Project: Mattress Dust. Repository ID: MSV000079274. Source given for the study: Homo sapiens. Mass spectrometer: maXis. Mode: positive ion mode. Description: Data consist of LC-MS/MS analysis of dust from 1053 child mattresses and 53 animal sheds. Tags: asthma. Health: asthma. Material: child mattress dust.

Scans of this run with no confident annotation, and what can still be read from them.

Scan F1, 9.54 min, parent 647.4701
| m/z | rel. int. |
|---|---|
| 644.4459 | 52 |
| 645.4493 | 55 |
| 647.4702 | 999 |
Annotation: Tentative composition C33H68NaO10+. A better scan would help confirm this.

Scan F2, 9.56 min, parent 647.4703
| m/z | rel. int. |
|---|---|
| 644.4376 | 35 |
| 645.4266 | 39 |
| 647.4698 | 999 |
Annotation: Tentative composition C33H68NaO10+. A better scan would help confirm this.

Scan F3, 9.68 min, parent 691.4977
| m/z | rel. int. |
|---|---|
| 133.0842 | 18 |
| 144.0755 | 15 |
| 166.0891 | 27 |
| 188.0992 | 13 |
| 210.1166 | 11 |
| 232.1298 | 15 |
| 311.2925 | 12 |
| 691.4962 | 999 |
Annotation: Tentative composition C35H72NaO11+. A better scan would help confirm this.

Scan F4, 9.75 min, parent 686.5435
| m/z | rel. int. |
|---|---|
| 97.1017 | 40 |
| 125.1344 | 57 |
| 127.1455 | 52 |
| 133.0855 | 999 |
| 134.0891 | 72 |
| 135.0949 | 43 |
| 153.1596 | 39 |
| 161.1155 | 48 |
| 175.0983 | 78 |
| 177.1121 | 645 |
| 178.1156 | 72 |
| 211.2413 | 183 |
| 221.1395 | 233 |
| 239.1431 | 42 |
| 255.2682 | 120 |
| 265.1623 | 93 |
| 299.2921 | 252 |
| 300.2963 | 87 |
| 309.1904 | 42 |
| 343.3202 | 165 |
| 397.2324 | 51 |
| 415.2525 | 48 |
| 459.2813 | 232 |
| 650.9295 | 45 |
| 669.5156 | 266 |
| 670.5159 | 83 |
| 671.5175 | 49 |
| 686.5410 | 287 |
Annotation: Ion C35H76NO11+, likely [M+NH4]+ of C35H72O11; structure open. A better scan would help confirm this. Estimated probability 0.77.
Peak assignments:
  m/z 97.1017 C7H13+
  m/z 161.1155 C8H17O3+
  m/z 211.2413 C15H31+
  m/z 221.1395 C10H21O5+
  m/z 239.1431 C17H19O+
  m/z 255.2682 C17H35O+
  m/z 265.1623 C12H25O6+
  m/z 299.2921 C19H39O2+
  m/z 309.1904 C14H29O7+
  m/z 343.3202 C21H43O3+
  m/z 415.2525 C18H39O10+
  m/z 459.2813 C20H43O11+
  m/z 669.5156 C35H73O11+ (NH3 lost)
  m/z 686.5410 C35H76NO11+ (precursor)
Ranked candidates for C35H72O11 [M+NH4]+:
  CCCCCCCCCCCCCCCOCCOCCOCCOCCOCCOCCOCCOCCOCCOCCO, p=0.33
  other, p=0.67

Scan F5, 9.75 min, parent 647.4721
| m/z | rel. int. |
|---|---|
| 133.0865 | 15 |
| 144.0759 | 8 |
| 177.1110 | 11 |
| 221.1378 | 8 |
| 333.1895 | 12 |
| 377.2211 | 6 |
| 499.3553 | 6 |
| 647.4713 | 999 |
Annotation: Ion C33H68NaO10+, likely [M+Na]+ of C33H68O10; structure open. Another ion of the same compound would help confirm this. Estimated probability 0.87.
Peak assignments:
  m/z 221.1378 C10H21O5+
  m/z 499.3553 C26H52NaO7+
  m/z 647.4713 C33H68NaO10+ (precursor)

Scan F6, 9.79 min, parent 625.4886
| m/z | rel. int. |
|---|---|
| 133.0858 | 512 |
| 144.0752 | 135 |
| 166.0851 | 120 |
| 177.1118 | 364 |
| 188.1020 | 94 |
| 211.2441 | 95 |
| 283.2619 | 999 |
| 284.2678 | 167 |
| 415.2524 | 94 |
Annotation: Tentatively CCCCCCCCCCCCCCCOCCOCCOCCOCCOCCOCCOCCOCCOCCO or a related isomer (C33H68O10, [M+H]+). Likely class: Organooxygen compounds. Estimated probability 0.52.
Peak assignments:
  m/z 211.2441 C15H31+
  m/z 283.2619 C18H35O2+
  m/z 415.2524 C18H39O10+
Ranked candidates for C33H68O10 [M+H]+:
  CCCCCCCCCCCCCCCOCCOCCOCCOCCOCCOCCOCCOCCOCCO, p=0.52
  other, p=0.48

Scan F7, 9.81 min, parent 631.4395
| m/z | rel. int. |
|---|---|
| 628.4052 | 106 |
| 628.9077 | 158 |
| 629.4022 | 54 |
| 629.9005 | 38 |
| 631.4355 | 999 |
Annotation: The ion is C32H64NaO10+. Another ion of the same compound would help confirm this.

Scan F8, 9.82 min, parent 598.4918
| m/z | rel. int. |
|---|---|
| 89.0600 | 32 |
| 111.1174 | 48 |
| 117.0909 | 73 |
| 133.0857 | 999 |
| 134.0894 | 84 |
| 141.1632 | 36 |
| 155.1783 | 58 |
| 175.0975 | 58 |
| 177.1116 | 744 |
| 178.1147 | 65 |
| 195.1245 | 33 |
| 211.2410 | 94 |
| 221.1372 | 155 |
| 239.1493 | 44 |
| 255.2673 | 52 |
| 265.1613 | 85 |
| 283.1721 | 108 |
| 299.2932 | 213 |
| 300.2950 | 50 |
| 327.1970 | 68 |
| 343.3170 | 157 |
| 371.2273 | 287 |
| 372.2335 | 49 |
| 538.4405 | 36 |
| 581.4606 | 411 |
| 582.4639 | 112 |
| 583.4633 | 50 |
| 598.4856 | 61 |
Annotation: Tentatively CCCCCCCCCCCCCCCOCCOCCOCCOCCOCCOCCOCCOCCO or a related isomer (C31H64O9, [M+NH4]+). Estimated probability 0.51.
Peak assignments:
  m/z 111.1174 C8H15+
  m/z 117.0909 C6H13O2+
  m/z 155.1783 C11H23+
  m/z 175.0975 C8H15O4+
  m/z 211.2410 C15H31+
  m/z 239.1493 C10H23O6+
  m/z 255.2673 C17H35O+
  m/z 299.2932 C19H39O2+
  m/z 371.2273 C16H35O9+
  m/z 581.4606 C31H65O9+ (NH3 lost)
  m/z 598.4856 C31H68NO9+ (precursor)
Ranked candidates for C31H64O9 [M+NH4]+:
  CCCCCCCCCCCCCCCOCCOCCOCCOCCOCCOCCOCCOCCO, p=0.41
  other, p=0.59

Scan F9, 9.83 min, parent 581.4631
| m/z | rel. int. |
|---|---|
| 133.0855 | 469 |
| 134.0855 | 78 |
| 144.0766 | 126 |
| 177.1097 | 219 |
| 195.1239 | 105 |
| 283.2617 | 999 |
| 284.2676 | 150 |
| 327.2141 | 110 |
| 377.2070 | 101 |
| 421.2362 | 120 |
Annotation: Tentatively CCCCCCCCCCCCCCCOCCOCCOCCOCCOCCOCCOCCOCCO or a related isomer (C31H64O9, [M+H]+). Estimated probability 0.55.
Peak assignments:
  m/z 195.1239 C8H19O5+
  m/z 283.2617 C18H35O2+
Ranked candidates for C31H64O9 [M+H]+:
  CCCCCCCCCCCCCCCOCCOCCOCCOCCOCCOCCOCCOCCO, p=0.55
  other, p=0.45

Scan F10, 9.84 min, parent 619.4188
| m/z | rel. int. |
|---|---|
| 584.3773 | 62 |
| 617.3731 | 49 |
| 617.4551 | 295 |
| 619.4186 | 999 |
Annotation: Tentative composition C31H64KO9+. Another ion of the same compound would help confirm this.

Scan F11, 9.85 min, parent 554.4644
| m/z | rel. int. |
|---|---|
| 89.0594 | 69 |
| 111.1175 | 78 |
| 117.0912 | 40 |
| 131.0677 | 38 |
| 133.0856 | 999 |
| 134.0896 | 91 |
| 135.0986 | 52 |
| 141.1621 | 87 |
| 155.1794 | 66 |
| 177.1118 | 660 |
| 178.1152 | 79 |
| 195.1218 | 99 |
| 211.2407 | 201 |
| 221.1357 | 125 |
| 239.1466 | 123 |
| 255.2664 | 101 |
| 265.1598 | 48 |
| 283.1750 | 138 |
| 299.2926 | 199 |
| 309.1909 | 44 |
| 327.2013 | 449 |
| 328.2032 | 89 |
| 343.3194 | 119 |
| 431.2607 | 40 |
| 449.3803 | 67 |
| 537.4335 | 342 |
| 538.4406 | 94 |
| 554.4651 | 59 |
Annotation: Tentatively CCCCCCCCCCCCCCCOCCOCCOCCOCCOCCOCCOCCO or a related isomer (C29H60O8, [M+NH4]+). Likely class: Organooxygen compounds. Estimated probability 0.54.
Peak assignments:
  m/z 111.1175 C8H15+
  m/z 117.0912 C6H13O2+
  m/z 141.1621 C10H21+
  m/z 155.1794 C11H23+
  m/z 195.1218 C8H19O5+
  m/z 211.2407 C15H31+
  m/z 239.1466 C10H23O6+
  m/z 255.2664 C17H35O+
  m/z 283.1750 C12H27O7+
  m/z 299.2926 C19H39O2+
  m/z 327.2013 C14H31O8+
  m/z 449.3803 C25H53O6+
  m/z 537.4335 C29H61O8+ (NH3 lost)
  m/z 554.4651 C29H64NO8+ (precursor)
Ranked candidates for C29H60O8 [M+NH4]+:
  CCCCCCCCCCCCCCCOCCOCCOCCOCCOCCOCCOCCO, p=0.54
  other, p=0.46

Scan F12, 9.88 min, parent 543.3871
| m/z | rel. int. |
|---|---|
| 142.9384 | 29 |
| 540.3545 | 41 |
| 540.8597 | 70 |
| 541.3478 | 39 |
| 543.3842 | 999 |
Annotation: The ion is C28H56NaO8+. Another ion of the same compound would help confirm this.

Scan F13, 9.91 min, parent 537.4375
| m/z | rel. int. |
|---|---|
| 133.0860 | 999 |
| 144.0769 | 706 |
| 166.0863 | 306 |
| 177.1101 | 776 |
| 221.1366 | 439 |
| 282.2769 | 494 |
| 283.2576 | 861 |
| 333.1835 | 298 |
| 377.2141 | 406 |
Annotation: Ion C29H61O8+, likely [M+H]+ of C29H60O8; structure open. Estimated probability 0.73.
Ranked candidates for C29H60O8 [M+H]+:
  CCCCCCCCCCCCCCCOCCOCCOCCOCCOCCOCCOCCO, p=0.44
  CCCCCCCCCCCCCOCC(C)OCC(C)OCCOCCOCCOCCOCCO, p=0.04
  other, p=0.52

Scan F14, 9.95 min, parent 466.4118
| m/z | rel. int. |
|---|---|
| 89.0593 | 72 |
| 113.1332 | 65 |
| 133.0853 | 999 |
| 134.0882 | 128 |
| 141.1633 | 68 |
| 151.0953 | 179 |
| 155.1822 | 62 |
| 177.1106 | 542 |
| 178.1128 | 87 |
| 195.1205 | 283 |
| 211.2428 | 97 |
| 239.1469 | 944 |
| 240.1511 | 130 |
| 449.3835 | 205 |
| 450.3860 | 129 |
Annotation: Tentatively CCCCCCCCCCCCCCCOCCOCCOCCOCCOCCO or a related isomer (C25H52O6, [M+NH4]+). Estimated probability 0.54.
Peak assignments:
  m/z 113.1332 C8H17+
  m/z 141.1633 C10H21+
  m/z 151.0953 C6H15O4+
  m/z 195.1205 C8H19O5+
  m/z 211.2428 C15H31+
  m/z 239.1469 C10H23O6+
  m/z 449.3835 C25H53O6+ (NH3 lost)
Ranked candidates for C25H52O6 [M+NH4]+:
  CCCCCCCCCCCCCCCOCCOCCOCCOCCOCCO, p=0.54
  other, p=0.46

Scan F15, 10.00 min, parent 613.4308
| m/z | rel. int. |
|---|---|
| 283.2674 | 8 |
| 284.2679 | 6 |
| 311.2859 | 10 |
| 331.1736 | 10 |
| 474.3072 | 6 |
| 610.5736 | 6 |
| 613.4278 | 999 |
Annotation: Tentative composition C32H62NaO9+. Another ion of the same compound would help confirm this.

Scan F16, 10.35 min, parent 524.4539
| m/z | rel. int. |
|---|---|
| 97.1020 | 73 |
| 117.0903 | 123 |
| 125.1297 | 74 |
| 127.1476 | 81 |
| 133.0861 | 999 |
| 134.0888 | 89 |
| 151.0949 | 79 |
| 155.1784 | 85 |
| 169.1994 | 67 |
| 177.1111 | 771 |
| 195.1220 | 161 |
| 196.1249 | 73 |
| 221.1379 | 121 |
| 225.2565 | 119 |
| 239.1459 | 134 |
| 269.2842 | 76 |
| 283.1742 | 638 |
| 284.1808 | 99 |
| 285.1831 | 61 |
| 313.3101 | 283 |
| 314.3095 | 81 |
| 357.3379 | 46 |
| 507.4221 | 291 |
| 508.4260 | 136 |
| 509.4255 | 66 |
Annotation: Tentatively CCCCCCCCCCCCCCCCOCCOCCOCCOCCOCCOCCO or a related isomer (C28H58O7, [M+NH4]+). Likely class: Organooxygen compounds. Estimated probability 0.52.
Peak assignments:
  m/z 97.1020 C7H13+
  m/z 117.0903 C6H13O2+
  m/z 127.1476 C9H19+
  m/z 151.0949 C6H15O4+
  m/z 155.1784 C11H23+
  m/z 195.1220 C8H19O5+
  m/z 225.2565 C16H33+
  m/z 239.1459 C10H23O6+
  m/z 269.2842 C18H37O+
  m/z 283.1742 C12H27O7+
  m/z 507.4221 C28H59O7+ (NH3 lost)
Ranked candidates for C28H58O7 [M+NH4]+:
  CCCCCCCCCCCCCCCCOCCOCCOCCOCCOCCOCCO, p=0.41
  other, p=0.59

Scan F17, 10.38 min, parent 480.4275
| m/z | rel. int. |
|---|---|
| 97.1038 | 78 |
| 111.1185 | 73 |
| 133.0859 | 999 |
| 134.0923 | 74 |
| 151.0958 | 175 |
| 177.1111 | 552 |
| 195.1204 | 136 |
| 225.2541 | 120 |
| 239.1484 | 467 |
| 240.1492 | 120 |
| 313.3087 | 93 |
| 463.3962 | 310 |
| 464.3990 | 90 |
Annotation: Tentatively 2-[2-[2-[2-(2-hexadecoxyethoxy)ethoxy]ethoxy]ethoxy]ethanol, CCCCCCCCCCCCCCCCOCCOCCOCCOCCOCCO or a related isomer (C26H54O6, [M+NH4]+). Estimated probability 0.51.
Peak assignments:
  m/z 111.1185 C8H15+
  m/z 151.0958 C6H15O4+
  m/z 195.1204 C8H19O5+
  m/z 239.1484 C10H23O6+
  m/z 463.3962 C26H55O6+ (NH3 lost)
Ranked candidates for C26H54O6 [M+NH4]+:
  2-[2-[2-[2-(2-hexadecoxyethoxy)ethoxy]ethoxy]ethoxy]ethanol, CCCCCCCCCCCCCCCCOCCOCCOCCOCCOCCO, p=0.51
  other, p=0.49

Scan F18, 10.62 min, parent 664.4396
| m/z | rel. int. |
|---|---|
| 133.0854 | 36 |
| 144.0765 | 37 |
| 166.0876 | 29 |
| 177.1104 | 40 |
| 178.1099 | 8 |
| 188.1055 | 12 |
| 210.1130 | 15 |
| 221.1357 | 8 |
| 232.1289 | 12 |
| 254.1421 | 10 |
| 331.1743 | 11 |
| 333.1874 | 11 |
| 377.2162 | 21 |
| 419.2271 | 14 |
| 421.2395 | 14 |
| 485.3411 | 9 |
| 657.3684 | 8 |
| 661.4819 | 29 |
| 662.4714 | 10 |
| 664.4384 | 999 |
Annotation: Candidate ion formulas, none certain: C37H62NO9+, score 0.20.

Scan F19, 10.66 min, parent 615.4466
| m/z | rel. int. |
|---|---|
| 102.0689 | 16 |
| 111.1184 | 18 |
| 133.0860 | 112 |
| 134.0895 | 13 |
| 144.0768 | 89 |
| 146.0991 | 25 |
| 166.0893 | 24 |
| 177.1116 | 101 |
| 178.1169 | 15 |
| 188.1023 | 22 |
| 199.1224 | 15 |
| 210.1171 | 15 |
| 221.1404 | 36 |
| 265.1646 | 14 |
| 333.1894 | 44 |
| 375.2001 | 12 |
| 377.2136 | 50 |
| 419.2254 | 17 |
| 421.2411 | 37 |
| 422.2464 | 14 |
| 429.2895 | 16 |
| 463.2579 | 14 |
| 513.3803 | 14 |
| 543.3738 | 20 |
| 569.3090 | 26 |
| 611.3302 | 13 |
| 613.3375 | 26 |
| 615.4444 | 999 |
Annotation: Ion C32H64NaO9+, likely [M+Na]+ of C32H64O9; structure open. Another ion of the same compound would help confirm this. Estimated probability 0.78.
Peak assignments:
  m/z 111.1184 C8H15+
  m/z 265.1646 C12H25O6+
  m/z 375.2001 C16H32NaO8+
  m/z 419.2254 C18H36NaO9+
  m/z 615.4444 C32H64NaO9+ (precursor)
